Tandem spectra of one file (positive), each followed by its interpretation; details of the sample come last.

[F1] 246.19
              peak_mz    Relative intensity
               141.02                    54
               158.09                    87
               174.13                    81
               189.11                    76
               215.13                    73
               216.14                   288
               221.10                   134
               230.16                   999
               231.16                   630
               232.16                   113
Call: Ion C16H24NO+, likely [M+H]+ of C16H23NO; structure open. RT = 6.4 min

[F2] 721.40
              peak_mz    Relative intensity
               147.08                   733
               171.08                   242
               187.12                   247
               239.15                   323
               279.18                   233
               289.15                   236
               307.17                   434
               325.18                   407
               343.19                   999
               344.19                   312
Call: Ion formula probably C42H57O10+. Another ion of the same compound would help confirm this. RT = 3.9 min

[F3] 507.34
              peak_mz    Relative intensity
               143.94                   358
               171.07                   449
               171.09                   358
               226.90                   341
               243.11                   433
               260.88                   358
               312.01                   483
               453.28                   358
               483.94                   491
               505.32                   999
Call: Ion formula probably C29H47O7+. A better scan would help confirm this. RT = 6.3 min

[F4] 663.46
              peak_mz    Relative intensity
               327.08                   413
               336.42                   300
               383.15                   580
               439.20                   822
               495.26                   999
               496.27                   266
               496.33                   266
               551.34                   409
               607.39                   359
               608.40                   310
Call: The ion is C42H64O4P+. A better scan would help confirm this. RT = 7.1 min

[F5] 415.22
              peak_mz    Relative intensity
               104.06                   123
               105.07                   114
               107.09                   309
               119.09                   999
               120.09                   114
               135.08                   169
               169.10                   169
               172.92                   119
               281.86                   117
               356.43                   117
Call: Ion formula probably C24H32ClN2O2+. A better scan would help confirm this. RT = 5.2 min

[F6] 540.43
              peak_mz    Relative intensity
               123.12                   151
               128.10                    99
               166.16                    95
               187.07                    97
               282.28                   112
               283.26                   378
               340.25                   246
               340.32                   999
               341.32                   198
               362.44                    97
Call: Ion formula probably C31H58NO6+. A better scan would help confirm this. RT = 6.1 min

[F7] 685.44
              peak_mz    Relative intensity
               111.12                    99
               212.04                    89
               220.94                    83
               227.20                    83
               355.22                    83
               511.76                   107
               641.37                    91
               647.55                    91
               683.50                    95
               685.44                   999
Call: Ion formula probably C42H63NaO4P+. Another ion of the same compound would help confirm this. RT = 6.3 min

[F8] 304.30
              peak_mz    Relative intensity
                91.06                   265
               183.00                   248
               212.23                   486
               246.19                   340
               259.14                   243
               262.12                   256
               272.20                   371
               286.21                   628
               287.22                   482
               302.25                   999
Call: Ion formula probably C21H38N+. A better scan would help confirm this. RT = 7.5 min

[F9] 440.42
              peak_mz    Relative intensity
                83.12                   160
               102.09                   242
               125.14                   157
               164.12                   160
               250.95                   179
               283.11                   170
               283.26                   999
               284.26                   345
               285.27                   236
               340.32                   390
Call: Ion formula probably C27H54NO3+. A better scan would help confirm this. RT = 6.0 min

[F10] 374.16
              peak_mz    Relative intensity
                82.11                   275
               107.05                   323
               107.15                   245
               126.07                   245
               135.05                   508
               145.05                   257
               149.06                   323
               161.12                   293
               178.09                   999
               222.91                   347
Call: [M+H]+ of C20H24ClN3O2, probably COc1cccc(C(=O)NCCN2CCN(c3ccc(Cl)cc3)CC2)c1. RT = 4.0 min

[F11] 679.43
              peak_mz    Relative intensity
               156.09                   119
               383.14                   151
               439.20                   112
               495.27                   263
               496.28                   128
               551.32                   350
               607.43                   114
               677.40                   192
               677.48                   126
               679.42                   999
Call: Ion formula probably C39H60NaO8+. Another ion of the same compound would help confirm this. RT = 7.0 min

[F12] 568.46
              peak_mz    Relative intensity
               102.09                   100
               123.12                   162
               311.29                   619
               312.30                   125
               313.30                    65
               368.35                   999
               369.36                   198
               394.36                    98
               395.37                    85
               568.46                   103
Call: Ion C33H62NO6+, likely [M+H]+ of C33H61NO6; structure open. RT = 6.5 min.
Ranked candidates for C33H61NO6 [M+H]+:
  0.22 CCCCCCCCCCCCCCCCCC(=O)OCCN1C(C)(C)CC(OC(=O)CCC(=O)O)CC1(C)C (in silico)
  0.78 other

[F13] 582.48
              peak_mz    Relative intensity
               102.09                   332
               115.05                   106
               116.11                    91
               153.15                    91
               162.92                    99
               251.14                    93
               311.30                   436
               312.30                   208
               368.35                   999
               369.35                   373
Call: Ion formula probably C34H64NO6+. A better scan would help confirm this. RT = 6.8 min

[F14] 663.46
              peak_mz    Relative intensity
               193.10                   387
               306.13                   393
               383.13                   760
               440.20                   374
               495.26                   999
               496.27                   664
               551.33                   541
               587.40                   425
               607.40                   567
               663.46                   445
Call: Ion formula probably C42H64O4P+. RT = 6.4 min

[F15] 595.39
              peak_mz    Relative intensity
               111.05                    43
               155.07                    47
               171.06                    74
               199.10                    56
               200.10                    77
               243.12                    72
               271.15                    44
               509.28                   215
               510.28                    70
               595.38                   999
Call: Tentatively CC(C)CCC(O)C(C)C1C(OC2OC(CO)C(O)C(O)C2O)CC2C3CC=C4CC(O)CCC4(C)C3CC(=O)C21C or a related isomer (C33H54O9, [M+H]+). A better scan would help confirm this. RT = 6.2 min.
Ranked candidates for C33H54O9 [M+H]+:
  0.32 CC(C)CCC(O)C(C)C1C(OC2OC(CO)C(O)C(O)C2O)CC2C3CC=C4CC(O)CCC4(C)C3CC(=O)C21C
  0.68 other

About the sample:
Acquired on: maXis
Study design: A library of known pharmacologically active compounds was pooled by plate row and analysed by LC-MS/MS to build reference spectra for a spectral library. Each run holds a pool of compounds from one library stock plate, with no biological comparison.
Dose: 10 µM
Extract: methanol
Run type: standard
Title: NIH Pharmacologically Active Library
